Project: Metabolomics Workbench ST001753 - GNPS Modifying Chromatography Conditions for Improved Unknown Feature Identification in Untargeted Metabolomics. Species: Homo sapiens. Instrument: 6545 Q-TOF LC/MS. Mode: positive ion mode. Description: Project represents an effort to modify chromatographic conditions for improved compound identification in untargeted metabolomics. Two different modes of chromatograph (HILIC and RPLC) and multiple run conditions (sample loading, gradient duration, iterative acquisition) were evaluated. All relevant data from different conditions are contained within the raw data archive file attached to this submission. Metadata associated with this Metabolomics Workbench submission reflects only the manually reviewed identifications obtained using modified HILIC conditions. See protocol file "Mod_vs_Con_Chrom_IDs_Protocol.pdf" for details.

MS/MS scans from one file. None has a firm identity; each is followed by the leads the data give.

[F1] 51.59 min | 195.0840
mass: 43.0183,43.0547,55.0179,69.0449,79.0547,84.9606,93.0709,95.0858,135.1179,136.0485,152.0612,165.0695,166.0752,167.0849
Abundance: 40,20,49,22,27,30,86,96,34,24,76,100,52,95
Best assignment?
Fragments with one fitting formula: 95.0858 C7H11+, 93.0709 C7H9+, 79.0547 C6H7+, 69.0449 C3H5N2+, 55.0179 C3H3O+, 43.0547 C3H7+, 43.0183 C2H3O+.

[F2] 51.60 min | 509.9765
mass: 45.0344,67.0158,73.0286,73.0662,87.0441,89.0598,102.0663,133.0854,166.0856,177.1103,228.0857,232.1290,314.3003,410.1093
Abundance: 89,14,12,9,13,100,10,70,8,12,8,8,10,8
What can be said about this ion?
Fragments with one fitting formula: 89.0598 C4H9O2+, 87.0441 C4H7O2+, 73.0286 C3H5O2+, 45.0344 C2H5O+. Often a marker: 89.0598 (polyethylene glycol unit); isomers are possible.

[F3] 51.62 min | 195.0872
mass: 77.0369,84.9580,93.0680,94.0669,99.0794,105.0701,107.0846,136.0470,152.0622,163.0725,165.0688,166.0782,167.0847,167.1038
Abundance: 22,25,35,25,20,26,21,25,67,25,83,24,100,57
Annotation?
No confident match or formula.

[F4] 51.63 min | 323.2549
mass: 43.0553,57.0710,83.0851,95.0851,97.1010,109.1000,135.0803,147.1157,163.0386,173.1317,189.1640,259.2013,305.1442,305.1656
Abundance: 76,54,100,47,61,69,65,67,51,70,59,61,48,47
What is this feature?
Fragments with one fitting formula: 97.1010 C7H13+, 95.0851 C7H11+, 83.0851 C6H11+, 57.0710 C4H9+, 43.0553 C3H7+.

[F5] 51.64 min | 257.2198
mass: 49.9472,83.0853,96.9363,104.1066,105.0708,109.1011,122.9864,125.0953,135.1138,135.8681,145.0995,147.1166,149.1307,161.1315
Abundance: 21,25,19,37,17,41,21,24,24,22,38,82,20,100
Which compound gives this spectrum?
Fragments with one fitting formula: 104.1066 C5H14NO+. Often a marker: 104.1066 (choline); isomers are possible.

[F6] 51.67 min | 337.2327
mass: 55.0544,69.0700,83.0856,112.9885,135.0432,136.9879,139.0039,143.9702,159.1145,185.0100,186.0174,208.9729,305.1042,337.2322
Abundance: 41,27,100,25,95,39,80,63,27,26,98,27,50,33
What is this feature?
Fragments with one fitting formula: 83.0856 C6H11+, 69.0700 C5H9+, 55.0544 C4H7+.

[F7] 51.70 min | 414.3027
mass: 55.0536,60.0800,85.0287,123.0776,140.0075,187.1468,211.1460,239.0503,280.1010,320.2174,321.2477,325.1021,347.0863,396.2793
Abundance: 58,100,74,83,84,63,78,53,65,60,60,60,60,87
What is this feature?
Fragments with one fitting formula: 85.0287 C4H5O2+, 60.0800 C3H10N+, 55.0536 C4H7+. Often a marker: 85.0287 (the acylcarnitine marker); isomers are possible.

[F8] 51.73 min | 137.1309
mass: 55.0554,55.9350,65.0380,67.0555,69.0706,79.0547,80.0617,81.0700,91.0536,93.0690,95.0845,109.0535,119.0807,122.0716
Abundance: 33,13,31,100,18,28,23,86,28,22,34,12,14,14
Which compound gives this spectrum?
Losses from the precursor: C3H6 to 95.0845. Fragments with one fitting formula: 81.0700 C6H9+, 65.0380 C5H5+.

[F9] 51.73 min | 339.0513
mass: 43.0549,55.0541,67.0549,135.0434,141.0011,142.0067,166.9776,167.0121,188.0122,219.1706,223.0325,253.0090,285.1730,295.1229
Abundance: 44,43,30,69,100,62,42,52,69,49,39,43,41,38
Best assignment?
Fragments with one fitting formula: 67.0549 C5H7+, 55.0541 C4H7+, 43.0549 C3H7+.

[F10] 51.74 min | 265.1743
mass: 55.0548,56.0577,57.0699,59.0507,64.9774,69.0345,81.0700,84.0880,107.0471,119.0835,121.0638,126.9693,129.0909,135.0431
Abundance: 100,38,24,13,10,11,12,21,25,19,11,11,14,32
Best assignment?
Fragments with one fitting formula: 81.0700 C6H9+, 57.0699 C4H9+, 55.0548 C4H7+.

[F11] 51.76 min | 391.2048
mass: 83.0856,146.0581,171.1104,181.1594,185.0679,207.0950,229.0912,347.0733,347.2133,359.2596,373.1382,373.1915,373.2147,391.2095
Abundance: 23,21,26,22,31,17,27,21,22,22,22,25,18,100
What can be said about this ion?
Losses from the precursor: H2O to 373.1915, CO2 to 347.2133. Fragments with one fitting formula: 83.0856 C6H11+.

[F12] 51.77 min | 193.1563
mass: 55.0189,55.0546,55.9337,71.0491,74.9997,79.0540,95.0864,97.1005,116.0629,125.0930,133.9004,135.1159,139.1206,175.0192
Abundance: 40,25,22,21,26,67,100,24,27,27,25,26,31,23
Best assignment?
Losses from the precursor: C5H8 to 125.0930. Fragments with one fitting formula: 97.1005 C7H13+, 55.0546 C4H7+. Formula candidates: C11H22NaO+ (score 0.09, explains 59%).

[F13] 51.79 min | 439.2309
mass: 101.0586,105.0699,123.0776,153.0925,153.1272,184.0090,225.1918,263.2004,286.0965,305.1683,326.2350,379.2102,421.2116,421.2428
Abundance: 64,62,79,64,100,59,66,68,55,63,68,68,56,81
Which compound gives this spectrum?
Losses from the precursor: C2H4O2 to 379.2102, C6H8O6 to 263.2004. Fragments with one fitting formula: 105.0699 C8H9+.

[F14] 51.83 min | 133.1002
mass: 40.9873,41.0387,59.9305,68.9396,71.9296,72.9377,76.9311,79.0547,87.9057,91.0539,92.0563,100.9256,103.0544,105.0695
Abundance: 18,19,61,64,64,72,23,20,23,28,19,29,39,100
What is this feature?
Ion formula C10H13+; adduct and structure open. Much of the strong signal is not assigned to this ion.

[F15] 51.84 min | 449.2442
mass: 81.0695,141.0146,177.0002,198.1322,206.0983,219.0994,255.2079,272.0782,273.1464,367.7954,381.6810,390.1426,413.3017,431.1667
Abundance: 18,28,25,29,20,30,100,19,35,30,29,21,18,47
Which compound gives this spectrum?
Fragments with one fitting formula: 81.0695 C6H9+.

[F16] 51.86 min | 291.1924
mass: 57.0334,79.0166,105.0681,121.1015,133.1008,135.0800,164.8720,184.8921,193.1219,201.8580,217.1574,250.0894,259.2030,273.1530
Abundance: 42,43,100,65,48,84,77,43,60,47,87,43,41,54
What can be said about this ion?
Fragments with one fitting formula: 121.1015 C9H13+, 57.0334 C3H5O+.

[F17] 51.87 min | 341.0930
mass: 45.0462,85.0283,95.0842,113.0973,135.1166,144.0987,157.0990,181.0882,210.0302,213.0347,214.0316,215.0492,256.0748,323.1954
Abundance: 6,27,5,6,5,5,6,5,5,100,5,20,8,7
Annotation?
Fragments with one fitting formula: 135.1166 C10H15+, 85.0283 C4H5O2+.

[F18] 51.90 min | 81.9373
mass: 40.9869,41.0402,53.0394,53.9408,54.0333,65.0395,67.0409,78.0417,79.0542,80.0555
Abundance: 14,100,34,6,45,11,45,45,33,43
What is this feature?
No annotation.

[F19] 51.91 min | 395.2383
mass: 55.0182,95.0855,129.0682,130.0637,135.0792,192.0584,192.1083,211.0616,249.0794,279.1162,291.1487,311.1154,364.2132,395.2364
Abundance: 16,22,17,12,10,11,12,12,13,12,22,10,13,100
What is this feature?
Fragments with one fitting formula: 95.0855 C7H11+, 55.0182 C3H3O+.

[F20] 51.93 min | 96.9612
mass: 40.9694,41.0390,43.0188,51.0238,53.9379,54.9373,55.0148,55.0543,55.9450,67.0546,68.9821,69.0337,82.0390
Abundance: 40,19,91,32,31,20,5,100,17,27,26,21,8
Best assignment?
No confident match or formula.

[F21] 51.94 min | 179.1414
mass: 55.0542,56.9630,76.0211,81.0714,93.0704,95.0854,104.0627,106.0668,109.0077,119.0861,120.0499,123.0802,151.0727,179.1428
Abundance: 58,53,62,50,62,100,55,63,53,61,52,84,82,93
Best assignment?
Fragments with one fitting formula: 119.0861 C9H11+, 95.0854 C7H11+, 55.0542 C4H7+.

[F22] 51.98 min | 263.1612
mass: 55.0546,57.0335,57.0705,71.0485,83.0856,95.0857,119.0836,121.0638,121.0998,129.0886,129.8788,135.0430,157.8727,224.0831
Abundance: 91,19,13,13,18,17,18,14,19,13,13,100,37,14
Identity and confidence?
Fragments with one fitting formula: 95.0857 C7H11+, 83.0856 C6H11+, 57.0705 C4H9+, 57.0335 C3H5O+, 55.0546 C4H7+.

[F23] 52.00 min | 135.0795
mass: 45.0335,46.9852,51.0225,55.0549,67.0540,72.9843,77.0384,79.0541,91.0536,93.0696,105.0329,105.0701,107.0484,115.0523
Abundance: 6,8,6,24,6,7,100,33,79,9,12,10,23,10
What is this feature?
Tentative composition C9H11O+. The call may need more than this one scan. Confidence 0.75.
Annotated peaks: 45.0335 = C2H5O+ (C7H6 lost); 51.0225 = C4H3+ (C5H8O lost); 55.0549 = C4H7+ (C5H4O lost); 67.0540 = C5H7+ (C4H4O lost); 77.0384 = C6H5+ (C3H6O lost); 79.0541 = C6H7+ (C3H4O lost); 91.0536 = C7H7+ (C2H4O lost); 93.0696 = C7H9+ (C2H2O lost); 105.0329 = C7H5O+ (C2H6 lost); 105.0701 = C8H9+ (CH2O lost); 107.0484 = C7H7O+ (C2H4 lost)
Structure candidates for C9H10O [M+H]+, most likely first: anol, CC=Cc1ccc(O)cc1 (21%); something else (79%)

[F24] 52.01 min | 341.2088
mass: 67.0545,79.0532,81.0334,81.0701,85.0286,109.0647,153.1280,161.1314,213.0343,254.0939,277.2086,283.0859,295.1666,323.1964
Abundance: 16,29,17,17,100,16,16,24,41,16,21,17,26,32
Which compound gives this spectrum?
Losses from the precursor: H2O to 323.1964, C2H6O to 295.1666. Fragments with one fitting formula: 153.1280 C10H17O+, 85.0286 C4H5O2+, 81.0701 C6H9+, 67.0545 C5H7+.

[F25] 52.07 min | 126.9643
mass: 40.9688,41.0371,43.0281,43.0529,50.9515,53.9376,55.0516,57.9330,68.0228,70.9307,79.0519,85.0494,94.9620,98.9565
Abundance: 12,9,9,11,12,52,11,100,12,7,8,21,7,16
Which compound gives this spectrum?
Likely inorganic or metal-containing ion. Confidence 0.80.

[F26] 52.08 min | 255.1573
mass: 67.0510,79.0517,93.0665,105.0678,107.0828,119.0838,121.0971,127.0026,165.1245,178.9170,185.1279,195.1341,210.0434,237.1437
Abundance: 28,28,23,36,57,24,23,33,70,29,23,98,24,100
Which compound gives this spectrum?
Tentative composition C12H24NaO4+.

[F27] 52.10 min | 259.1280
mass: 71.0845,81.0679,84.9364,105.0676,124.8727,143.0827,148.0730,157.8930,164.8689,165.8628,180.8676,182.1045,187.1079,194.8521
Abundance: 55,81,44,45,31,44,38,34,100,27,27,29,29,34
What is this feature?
Fragments with one fitting formula: 71.0845 C5H11+.

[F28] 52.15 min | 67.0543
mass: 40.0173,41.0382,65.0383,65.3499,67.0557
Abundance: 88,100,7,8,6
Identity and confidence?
Tentative composition C5H7+. Confidence 0.89.
Annotated peaks: 41.0382 = C3H5+ (C2H2 lost)

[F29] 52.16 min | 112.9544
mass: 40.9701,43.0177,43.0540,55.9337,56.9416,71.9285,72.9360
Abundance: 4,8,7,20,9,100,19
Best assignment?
Likely inorganic or metal-containing ion. Confidence 0.80.
